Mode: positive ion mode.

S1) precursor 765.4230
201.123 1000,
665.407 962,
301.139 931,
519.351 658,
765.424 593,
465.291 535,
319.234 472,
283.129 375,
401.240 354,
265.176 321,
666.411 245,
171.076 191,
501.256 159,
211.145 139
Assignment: Tentative composition C33H61N6O14+. Retention time: 2.4 min.
Assigned peaks: 171.076 C7H11N2O3+ | 201.123 C9H17N2O3+ | 211.145 C11H19N2O2+ | 283.129 C13H19N2O5+ | 301.139 C13H21N2O6+ | 319.234 C14H31N4O4+ | 465.291 C20H41N4O8+ | 519.351 C23H47N6O7+ | 665.407 C29H57N6O11+ | 765.424 C33H61N6O14+ (precursor)

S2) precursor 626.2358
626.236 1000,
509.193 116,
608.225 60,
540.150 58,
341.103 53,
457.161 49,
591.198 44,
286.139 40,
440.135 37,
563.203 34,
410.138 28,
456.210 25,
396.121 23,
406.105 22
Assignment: Neutral losses: H2O to 608.225, H2O + NH3 to 591.198. Formula: undetermined. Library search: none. Retention time: 1.4 min.

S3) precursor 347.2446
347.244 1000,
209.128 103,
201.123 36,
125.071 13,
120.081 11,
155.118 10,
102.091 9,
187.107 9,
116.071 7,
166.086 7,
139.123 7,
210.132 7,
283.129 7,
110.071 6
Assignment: Low-mass fragments fit 155.118 C8H15N2O+, 139.123 C8H15N2+, 125.071 C6H9N2O+, 120.081 C8H10N+, 116.071 C5H10NO2+, 110.071 C5H8N3+, 102.091 C5H12NO+. Formula: undetermined. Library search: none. Retention time: 2.3 min.

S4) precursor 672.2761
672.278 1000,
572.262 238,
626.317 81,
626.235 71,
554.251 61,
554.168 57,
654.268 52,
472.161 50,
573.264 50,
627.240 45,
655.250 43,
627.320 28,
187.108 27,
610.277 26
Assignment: Neutral losses: NH3 to 655.250, C2H6O to 626.235. Formula: undetermined. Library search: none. Retention time: 1.9 min.

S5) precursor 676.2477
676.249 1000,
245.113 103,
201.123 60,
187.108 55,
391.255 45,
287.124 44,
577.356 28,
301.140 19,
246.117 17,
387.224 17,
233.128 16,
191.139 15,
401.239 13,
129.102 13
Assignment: Low-mass fragments fit 129.102 C6H13N2O+. Formula: undetermined. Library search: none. Retention time: 2.3 min.

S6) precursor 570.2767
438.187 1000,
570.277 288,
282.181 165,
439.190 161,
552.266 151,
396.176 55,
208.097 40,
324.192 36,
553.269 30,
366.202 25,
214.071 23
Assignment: Ion C25H40N5O10+, likely [M+H]+ of C25H39N5O10; structure open. Retention time: 1.2 min.
Chance of each structure for C25H39N5O10 [M+H]+: CC(=O)N(O)CCCNC(=O)CC(O)(CC(=O)NCCCNCCCCNC(=O)c1cccc(O)c1O)C(=O)O (in silico) 16% | none of these 84%
Assigned peaks: 282.181 C14H24N3O3+ | 396.176 C18H26N3O7+ | 438.187 C20H28N3O8+ | 552.266 C25H38N5O9+ (H2O lost) | 570.277 C25H40N5O10+ (precursor)

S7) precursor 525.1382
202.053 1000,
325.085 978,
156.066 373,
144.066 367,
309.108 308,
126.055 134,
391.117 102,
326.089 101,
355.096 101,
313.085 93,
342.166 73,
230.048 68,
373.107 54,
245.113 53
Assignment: Low-mass fragments fit 156.066 C7H10NO3+, 144.066 C6H10NO3+, 126.055 C6H8NO2+. Formula: undetermined. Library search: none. Retention time: 1.7 min.

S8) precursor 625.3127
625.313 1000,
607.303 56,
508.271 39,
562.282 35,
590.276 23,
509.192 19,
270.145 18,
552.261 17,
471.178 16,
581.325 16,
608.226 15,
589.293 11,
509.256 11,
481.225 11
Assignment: Neutral losses: H2O to 607.303, H2O + NH3 to 590.276, 2 H2O to 589.293, CO2 to 581.325. Formula: undetermined. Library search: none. Retention time: 1.8 min.

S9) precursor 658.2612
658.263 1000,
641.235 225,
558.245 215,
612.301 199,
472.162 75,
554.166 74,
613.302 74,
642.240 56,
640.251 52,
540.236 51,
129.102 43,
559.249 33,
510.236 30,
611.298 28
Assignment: Neutral losses: NH3 to 641.235, H2O to 640.251. Low-mass fragments fit 129.102 C6H13N2O+. Formula: undetermined. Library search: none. Retention time: 1.7 min.

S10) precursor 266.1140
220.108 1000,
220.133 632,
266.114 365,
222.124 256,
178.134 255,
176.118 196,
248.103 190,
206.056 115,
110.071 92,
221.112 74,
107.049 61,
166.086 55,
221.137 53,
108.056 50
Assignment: Tentative composition C12H16N3O4+. Retention time: 1.9 min.
Assigned peaks: 107.049 C7H7O+ | 108.056 C5H6N3+ | 110.071 C5H8N3+ | 166.086 C9H12NO2+ | 176.118 C10H14N3+ (C2H2O4 lost) | 178.134 C10H16N3+ (C2O4 lost) | 206.056 C9H8N3O3+ (C3H8O lost) | 220.108 C11H14N3O2+ (CH2O2 lost) | 222.124 C11H16N3O2+ (CO2 lost) | 248.103 C12H14N3O3+ (H2O lost) | 266.114 C12H16N3O4+ (precursor)

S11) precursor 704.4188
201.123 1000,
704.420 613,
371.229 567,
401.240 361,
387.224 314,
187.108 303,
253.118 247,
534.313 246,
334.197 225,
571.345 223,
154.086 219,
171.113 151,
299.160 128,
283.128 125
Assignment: Low-mass fragments fit 171.113 C8H15N2O2+, 154.086 C8H12NO2+. Formula: undetermined. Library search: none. Retention time: 2.5 min.

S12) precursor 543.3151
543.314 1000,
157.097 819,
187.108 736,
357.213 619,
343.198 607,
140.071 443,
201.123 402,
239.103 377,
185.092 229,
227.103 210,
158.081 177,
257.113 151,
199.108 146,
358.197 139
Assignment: Tentative composition C24H43N6O8+. This scan alone may not settle the call. Retention time: 2.2 min.
Assigned peaks: 140.071 C7H10NO2+ | 157.097 C7H13N2O2+ | 158.081 C7H12NO3+ | 185.092 C8H13N2O3+ | 187.108 C8H15N2O3+ | 199.108 C9H15N2O3+ | 201.123 C9H17N2O3+ | 227.103 C10H15N2O4+ | 239.103 C11H15N2O4+ | 257.113 C11H17N2O5+ | 343.198 C15H27N4O5+ | 357.213 C16H29N4O5+ | 358.197 C16H28N3O6+ | 543.314 C24H43N6O8+ (precursor)

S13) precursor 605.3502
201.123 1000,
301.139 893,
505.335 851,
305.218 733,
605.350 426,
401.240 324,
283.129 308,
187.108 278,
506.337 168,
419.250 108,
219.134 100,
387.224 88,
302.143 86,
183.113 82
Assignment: Tentatively NCCCCN(O)C(=O)CCC(=O)NCCCCCN(O)C(=O)CCC(=O)NCCCCCN(O)C(=O)CCC(=O)O or a related isomer (C26H48N6O10, [M+H]+). Class: Fatty Acyls. Retention time: 2.2 min.
Chance of each structure for C26H48N6O10 [M+H]+: NCCCCN(O)C(=O)CCC(=O)NCCCCCN(O)C(=O)CCC(=O)NCCCCCN(O)C(=O)CCC(=O)O 28% | NCCCCCN(O)C(=O)CCC(=O)NCCCCCN(O)C(=O)CCC(=O)NCCCCN(O)C(=O)CCC(=O)O 24% | NCCCCCN(O)C(=O)CCC(=O)NCCCCN(O)C(=O)CCC(=O)NCCCCCN(O)C(=O)CCC(=O)O 6% | none of these 42%
Assigned peaks: 183.113 C9H15N2O2+ | 187.108 C8H15N2O3+ | 201.123 C9H17N2O3+ | 219.134 C9H19N2O4+ | 283.129 C13H19N2O5+ | 301.139 C13H21N2O6+ | 305.218 C13H29N4O4+ | 387.224 C17H31N4O6+ | 419.250 C18H35N4O7+ | 505.335 C22H45N6O7+ | 605.350 C26H49N6O10+ (precursor)

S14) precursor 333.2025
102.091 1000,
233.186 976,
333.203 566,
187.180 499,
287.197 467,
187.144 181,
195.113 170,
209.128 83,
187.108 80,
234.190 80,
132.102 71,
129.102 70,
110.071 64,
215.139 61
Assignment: Neutral losses: CH2O2 to 287.197, C6H10O4 to 187.144. Low-mass fragments fit 132.102 C6H14NO2+, 129.102 C6H13N2O+, 110.071 C5H8N3+, 102.091 C5H12NO+. Formula candidates: C15H29N2O6+, score 0.41. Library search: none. Retention time: 1.8 min.

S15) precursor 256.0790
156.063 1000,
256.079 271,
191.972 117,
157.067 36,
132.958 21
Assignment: Tentative composition C9H15NNaO6+. Retention time: 1.1 min.
Assigned peaks: 156.063 C5H11NNaO3+ | 256.079 C9H15NNaO6+ (precursor)

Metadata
Source: Streptomyces sp. CF124
MS platform: Q Exactive
Preparation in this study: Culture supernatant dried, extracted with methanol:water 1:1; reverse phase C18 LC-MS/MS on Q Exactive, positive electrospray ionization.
Extract: methanol-water (1:1)
Medium: R2A
Strain: Streptomyces sp. CF124
Material: culture supernatant
Method: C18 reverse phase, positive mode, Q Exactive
Data set: Populus trees 153 microbial isolates
